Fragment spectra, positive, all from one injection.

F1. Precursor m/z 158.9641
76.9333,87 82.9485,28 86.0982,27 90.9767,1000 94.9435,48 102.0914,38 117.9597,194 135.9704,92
Reads as inorganic or metal-containing ion. Estimated probability 0.80. RT 8.0 min.

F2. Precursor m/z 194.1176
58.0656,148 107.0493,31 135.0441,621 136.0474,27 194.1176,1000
Tentatively (4-carboxyphenyl)methyl-trimethylazanium, C[N+](C)(C)Cc1ccc(C(=O)O)cc1 (C11H16NO2, [M]+). Estimated probability 0.58. RT 8.1 min.
Chance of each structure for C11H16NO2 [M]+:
  (4-carboxyphenyl)methyl-trimethylazanium, C[N+](C)(C)Cc1ccc(C(=O)O)cc1 58%
  (3-carboxyphenyl)methyl-trimethylazanium, C[N+](C)(C)Cc1cccc(C(=O)O)c1 6%
  not listed 36%
Peak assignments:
  58.0656 C3H8N+ (loss of C8H8O2)
  107.0493 C7H7O+ (loss of C4H9NO)
  135.0441 C8H7O2+ (loss of C3H9N)
  194.1176 precursor

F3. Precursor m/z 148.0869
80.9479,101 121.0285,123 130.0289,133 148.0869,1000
Ion formula probably C8H10N3+. RT 7.7 min.

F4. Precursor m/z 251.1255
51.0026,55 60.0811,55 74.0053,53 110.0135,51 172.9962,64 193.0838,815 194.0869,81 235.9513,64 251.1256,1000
Ion formula probably C12H20NaO4+. Estimated probability 0.82. RT 7.6 min.
Peak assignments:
  193.0838 C9H14NaO3+ (loss of C3H6O)
  251.1256 precursor

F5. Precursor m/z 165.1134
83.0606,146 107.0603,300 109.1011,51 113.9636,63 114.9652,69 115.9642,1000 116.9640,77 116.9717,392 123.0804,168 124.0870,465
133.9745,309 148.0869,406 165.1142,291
Ion formula probably C8H13N4+. RT 7.9 min.

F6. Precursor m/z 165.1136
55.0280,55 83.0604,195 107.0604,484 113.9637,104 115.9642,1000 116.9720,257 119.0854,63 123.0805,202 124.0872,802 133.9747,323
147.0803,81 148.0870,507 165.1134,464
Ion formula probably C8H13N4+. Estimated probability 0.88. RT 8.4 min.
Peak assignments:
  83.0604 C4H7N2+ (loss of C4H6N2)
  107.0604 C6H7N2+ (loss of C2H6N2)
  124.0872 C6H10N3+ (loss of C2H3N)
  148.0870 C8H10N3+ (loss of NH3)
  165.1134 precursor

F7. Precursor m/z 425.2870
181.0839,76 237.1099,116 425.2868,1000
Ion formula probably C22H42NaO6+. A better scan would help confirm this. Estimated probability 0.75. RT 7.8 min.
Chance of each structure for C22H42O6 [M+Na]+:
  Span 40, CCCCCCCCCCCCCCCC(=O)OCC(O)C1OCC(O)C1O 20%
  not listed 80%
Peak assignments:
  181.0839 C8H14NaO3+
  237.1099 C11H18NaO4+ (loss of C11H24O2)
  425.2868 precursor

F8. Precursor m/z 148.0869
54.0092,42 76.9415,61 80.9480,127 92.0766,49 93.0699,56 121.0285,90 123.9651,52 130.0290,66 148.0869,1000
Ion formula probably C8H10N3+. A better scan would help confirm this. RT 8.2 min.

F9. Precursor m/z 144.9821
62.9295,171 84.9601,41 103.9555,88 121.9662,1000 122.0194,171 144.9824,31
Reads as inorganic or metal-containing ion. Estimated probability 0.80. RT 7.5 min.

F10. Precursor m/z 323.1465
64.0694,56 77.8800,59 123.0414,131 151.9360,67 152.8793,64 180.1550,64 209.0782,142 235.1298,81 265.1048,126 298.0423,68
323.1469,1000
Ion formula probably C15H24NaO6+. Estimated probability 0.86. RT 7.7 min.
Peak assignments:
  123.0414 C5H8NaO2+
  209.0782 C9H14NaO4+ (loss of C6H10O2)
  235.1298 C12H20NaO3+ (loss of C3H4O3)
  265.1048 C12H18NaO5+ (loss of C3H6O)
  323.1469 precursor

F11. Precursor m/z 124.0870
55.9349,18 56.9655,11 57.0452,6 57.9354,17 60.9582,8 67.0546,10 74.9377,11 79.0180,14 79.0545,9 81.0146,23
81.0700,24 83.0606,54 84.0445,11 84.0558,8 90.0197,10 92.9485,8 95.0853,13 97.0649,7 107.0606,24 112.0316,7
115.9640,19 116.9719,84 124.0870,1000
Ion formula C6H10N3+; adduct and structure open. RT 7.5 min.

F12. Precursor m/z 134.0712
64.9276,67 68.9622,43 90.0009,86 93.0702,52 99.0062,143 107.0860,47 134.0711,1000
Ion formula probably C7H8N3+. RT 8.0 min.

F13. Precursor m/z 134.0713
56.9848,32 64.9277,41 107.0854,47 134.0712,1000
Ion C7H8N3+, likely [M+H]+ of C7H7N3; structure open. RT 7.5 min.

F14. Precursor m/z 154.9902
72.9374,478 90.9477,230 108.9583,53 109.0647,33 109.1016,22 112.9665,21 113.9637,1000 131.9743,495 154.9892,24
Reads as inorganic or metal-containing ion. Estimated probability 0.80. RT 8.1 min.

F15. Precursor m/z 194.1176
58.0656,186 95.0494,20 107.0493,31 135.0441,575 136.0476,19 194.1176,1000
Tentatively (4-carboxyphenyl)methyl-trimethylazanium, C[N+](C)(C)Cc1ccc(C(=O)O)cc1 (C11H16NO2, [M]+). Estimated probability 0.58. RT 7.6 min.
Chance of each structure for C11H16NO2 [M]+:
  (4-carboxyphenyl)methyl-trimethylazanium, C[N+](C)(C)Cc1ccc(C(=O)O)cc1 58%
  (3-carboxyphenyl)methyl-trimethylazanium, C[N+](C)(C)Cc1cccc(C(=O)O)c1 6%
  not listed 36%
Peak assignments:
  58.0656 C3H8N+ (loss of C8H8O2)
  107.0493 C7H7O+ (loss of C4H9NO)
  135.0441 C8H7O2+ (loss of C3H9N)
  194.1176 precursor

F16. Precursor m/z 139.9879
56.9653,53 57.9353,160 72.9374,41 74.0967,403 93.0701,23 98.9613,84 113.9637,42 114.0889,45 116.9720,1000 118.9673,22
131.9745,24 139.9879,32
Reads as inorganic or metal-containing ion. Estimated probability 0.80. RT 8.0 min.

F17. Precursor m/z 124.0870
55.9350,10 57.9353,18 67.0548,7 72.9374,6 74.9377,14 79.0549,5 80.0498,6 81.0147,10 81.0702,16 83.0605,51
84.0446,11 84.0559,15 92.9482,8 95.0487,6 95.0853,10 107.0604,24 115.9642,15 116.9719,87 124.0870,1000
Ion formula C6H10N3+; adduct and structure open. RT 8.0 min.

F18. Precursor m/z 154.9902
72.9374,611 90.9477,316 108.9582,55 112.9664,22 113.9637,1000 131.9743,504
Reads as inorganic or metal-containing ion. Estimated probability 0.80. RT 7.5 min.

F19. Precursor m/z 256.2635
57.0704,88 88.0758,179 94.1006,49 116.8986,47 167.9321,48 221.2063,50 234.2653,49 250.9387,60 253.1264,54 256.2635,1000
Tentatively 4-Dodecylmorpholine, CCCCCCCCCCCCN1CCOCC1 or a related isomer (C16H33NO, [M+H]+). RT 7.5 min.

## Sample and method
Acquired on: Q Exactive
Method: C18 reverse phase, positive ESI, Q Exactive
Run type: blank
Dataset: SD Zoo - Rhino fecal samples 2019
Keywords: Rhino, fecal
